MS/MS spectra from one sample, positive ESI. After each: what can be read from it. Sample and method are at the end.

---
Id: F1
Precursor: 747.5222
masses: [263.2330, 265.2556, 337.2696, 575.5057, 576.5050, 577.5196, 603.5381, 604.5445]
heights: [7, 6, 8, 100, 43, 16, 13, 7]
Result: Likely formula C40H75O10P ([M+H]+, ion C40H76O10P+). Class: Glycerophospholipids. Estimated probability 0.90. tR 7.4 min.
Assigned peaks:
- 575.5057: C37H67O4+
- 577.5196: C37H69O4+

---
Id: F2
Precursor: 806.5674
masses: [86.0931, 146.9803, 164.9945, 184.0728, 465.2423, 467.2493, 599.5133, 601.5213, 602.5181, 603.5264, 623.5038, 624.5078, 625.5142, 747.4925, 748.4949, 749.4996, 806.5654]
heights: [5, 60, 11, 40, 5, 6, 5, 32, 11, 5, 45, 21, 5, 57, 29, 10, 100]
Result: Tentative composition C44H82NNaO8P+. Estimated probability 0.74. tR 7.9 min.
Assigned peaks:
- 747.4925: C41H73NaO8P+ (loss of C3H9N)
- 806.5654: precursor

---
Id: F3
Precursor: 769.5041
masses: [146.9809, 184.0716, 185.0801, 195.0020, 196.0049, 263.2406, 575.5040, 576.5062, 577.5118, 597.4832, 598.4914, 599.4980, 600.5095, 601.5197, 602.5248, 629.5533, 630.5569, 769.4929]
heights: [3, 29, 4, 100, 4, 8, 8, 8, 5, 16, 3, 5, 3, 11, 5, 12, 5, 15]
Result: Likely formula C40H75O10P ([M+Na]+, ion C40H75NaO10P+). Class: Glycerophospholipids. Estimated probability 0.85. tR 8.3 min.
Assigned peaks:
- 195.0020: C3H9NaO6P+
- 769.4929: precursor

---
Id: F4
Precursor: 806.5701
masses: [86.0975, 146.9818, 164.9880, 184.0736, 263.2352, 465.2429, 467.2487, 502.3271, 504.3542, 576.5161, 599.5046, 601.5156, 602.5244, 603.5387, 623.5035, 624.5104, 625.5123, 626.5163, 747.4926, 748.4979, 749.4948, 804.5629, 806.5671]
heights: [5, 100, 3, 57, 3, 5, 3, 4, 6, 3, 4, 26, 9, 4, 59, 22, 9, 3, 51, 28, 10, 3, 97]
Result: The ion is C46H81NO8P+. Estimated probability 0.95. tR 8.4 min.
Assigned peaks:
- 602.5244: C35H73NO4P+
- 747.4926: C43H72O8P+ (loss of C3H9N)

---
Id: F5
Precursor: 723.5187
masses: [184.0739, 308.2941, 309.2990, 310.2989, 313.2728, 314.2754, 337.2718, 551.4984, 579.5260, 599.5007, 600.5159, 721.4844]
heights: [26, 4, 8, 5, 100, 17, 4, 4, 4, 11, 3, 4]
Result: Tentative composition C38H76O10P+. tR 9.0 min.
Assigned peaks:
- 313.2728: C19H37O3+

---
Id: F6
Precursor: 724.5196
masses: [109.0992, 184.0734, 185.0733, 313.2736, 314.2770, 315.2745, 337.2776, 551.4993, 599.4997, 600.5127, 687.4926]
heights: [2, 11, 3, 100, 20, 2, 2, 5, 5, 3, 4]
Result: Tentative composition C38H76O10P+. tR 9.1 min.

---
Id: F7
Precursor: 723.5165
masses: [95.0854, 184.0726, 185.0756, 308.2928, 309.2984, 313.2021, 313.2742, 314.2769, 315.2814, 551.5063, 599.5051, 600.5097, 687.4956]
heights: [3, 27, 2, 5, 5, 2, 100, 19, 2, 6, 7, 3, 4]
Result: Tentative composition C38H76O10P+. tR 9.2 min.
Assigned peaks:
- 313.2742: C19H37O3+
- 687.4956: C38H72O8P+ (loss of 2 H2O)

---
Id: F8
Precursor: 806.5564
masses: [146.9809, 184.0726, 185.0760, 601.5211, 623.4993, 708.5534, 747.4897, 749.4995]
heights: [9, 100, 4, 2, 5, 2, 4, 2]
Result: Tentatively the lipid PC 38:7 (C46H78NO8P, [M+H]+). The selected precursor is its M+2 isotope peak. Estimated probability 0.63. tR 9.5 min.

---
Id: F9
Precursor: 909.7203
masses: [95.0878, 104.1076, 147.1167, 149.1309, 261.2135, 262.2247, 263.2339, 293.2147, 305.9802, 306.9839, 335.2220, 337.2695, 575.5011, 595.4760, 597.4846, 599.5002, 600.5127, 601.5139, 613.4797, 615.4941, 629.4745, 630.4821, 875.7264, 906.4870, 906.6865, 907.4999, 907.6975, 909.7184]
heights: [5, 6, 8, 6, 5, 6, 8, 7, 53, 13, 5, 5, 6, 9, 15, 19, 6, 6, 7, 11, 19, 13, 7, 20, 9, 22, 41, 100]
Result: Small ions: 147.1167 C11H15+, 104.1076 C5H14NO+. tR 9.6 min.

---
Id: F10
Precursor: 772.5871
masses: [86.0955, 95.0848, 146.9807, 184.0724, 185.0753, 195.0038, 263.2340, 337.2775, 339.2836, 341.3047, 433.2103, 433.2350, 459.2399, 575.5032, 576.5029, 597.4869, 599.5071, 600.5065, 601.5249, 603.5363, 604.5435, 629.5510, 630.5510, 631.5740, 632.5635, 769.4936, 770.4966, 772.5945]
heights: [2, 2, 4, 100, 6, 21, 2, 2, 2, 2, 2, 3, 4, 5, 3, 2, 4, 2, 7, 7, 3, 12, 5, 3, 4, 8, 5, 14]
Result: Tentative composition C43H83NO8P+. tR 9.7 min.
Assigned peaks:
- 575.5032: C37H67O4+
- 603.5363: C39H71O4+
- 629.5510: C41H73O4+

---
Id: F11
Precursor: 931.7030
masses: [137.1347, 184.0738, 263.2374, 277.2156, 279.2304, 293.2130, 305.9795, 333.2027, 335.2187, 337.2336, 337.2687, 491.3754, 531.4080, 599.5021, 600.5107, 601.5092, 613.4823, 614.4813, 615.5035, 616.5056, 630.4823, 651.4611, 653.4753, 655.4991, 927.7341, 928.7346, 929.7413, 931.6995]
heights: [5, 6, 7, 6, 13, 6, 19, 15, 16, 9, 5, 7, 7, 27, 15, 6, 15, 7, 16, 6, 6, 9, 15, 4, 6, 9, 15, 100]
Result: No annotation. tR 9.7 min.

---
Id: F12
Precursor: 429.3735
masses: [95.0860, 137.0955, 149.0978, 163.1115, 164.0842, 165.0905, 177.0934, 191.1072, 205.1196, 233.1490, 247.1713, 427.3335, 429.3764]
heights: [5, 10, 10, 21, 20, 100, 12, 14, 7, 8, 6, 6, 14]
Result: Likely formula C29H48O2 ([M+H]+, ion C29H49O2+). Class: Prenol lipids. Estimated probability 0.72. tR 9.9 min.
Chance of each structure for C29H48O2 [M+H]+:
- C=C(C)CCCC(C)CCCC(C)CCCC1(C)CCc2c(C)c(O)c(C)c(C)c2O1: 0.30
- C=C(C)C(CCC(C)CCCC(C)C)CCC1(C)CCc2c(C)c(O)c(C)c(C)c2O1: 0.03
- something else: 0.67
Assigned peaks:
- 95.0860: C7H11+
- 137.0955: C9H13O+
- 163.1115: C11H15O+
- 165.0905: C10H13O2+
- 191.1072: C12H15O2+
- 429.3764: precursor

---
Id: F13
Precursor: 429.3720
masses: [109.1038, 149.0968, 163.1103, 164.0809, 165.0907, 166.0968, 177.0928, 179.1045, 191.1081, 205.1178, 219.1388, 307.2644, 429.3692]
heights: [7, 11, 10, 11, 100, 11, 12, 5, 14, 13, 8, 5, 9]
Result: The ion is C29H49O2+. A better scan would help confirm this. Estimated probability 0.97. tR 9.9 min.
Assigned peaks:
- 149.0968: C10H13O+
- 165.0907: C10H13O2+
- 219.1388: C14H19O2+
- 307.2644: C20H35O2+
- 429.3692: precursor

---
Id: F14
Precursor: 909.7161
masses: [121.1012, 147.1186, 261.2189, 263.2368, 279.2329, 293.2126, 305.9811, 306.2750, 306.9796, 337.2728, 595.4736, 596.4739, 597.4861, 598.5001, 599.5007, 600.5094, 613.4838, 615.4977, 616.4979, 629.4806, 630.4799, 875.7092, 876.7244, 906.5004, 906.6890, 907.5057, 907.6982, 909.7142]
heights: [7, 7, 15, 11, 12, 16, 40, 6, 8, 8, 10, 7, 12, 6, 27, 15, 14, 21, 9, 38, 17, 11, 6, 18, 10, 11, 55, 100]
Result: Small ions: 121.1012 C9H13+. tR 9.9 min.

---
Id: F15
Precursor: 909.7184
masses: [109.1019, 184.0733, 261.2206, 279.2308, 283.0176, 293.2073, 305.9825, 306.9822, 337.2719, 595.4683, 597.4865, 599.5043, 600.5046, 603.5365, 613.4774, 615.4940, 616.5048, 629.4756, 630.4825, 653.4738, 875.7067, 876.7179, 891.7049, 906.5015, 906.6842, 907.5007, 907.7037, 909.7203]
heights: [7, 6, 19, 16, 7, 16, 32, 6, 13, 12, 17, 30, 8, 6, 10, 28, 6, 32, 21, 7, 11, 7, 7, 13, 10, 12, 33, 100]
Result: Mass differences fit H2O to 891.7049. Small ions: 109.1019 C8H13+. tR 9.9 min.

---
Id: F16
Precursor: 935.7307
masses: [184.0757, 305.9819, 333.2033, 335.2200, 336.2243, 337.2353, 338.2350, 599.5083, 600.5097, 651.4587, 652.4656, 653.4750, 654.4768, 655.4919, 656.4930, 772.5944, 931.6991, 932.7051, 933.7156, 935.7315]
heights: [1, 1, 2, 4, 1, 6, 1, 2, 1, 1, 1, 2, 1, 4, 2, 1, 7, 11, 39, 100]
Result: The ion is C57H100NaO8+. Another ion of the same compound would help confirm this. tR 10.1 min.

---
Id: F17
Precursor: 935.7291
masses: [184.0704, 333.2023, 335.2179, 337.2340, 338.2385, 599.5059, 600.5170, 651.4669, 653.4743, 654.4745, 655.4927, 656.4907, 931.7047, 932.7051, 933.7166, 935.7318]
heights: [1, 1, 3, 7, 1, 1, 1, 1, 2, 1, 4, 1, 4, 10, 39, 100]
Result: The ion is C57H100NaO8+. Another ion of the same compound would help confirm this. tR 10.2 min.

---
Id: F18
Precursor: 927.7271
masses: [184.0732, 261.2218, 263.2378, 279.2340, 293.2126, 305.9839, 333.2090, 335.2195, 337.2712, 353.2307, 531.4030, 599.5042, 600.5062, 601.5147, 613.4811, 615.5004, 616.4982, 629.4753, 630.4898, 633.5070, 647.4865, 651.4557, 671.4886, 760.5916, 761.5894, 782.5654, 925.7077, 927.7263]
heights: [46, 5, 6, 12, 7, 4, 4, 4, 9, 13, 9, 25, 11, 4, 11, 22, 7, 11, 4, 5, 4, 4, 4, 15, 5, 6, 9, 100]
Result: Not annotated. tR 10.3 min.

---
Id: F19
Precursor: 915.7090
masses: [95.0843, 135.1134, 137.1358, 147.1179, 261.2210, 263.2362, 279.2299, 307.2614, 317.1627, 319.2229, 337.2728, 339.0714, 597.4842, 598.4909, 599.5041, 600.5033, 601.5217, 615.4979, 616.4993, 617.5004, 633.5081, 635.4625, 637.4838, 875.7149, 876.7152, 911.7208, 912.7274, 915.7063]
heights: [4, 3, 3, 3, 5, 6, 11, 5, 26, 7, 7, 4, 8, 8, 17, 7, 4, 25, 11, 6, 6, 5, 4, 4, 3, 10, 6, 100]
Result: No annotation. tR 10.4 min.

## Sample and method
Mass spectrometer: maXis
Run type: blank
Method: no injection blank
Study: GFOP - Food - Plate15 grain
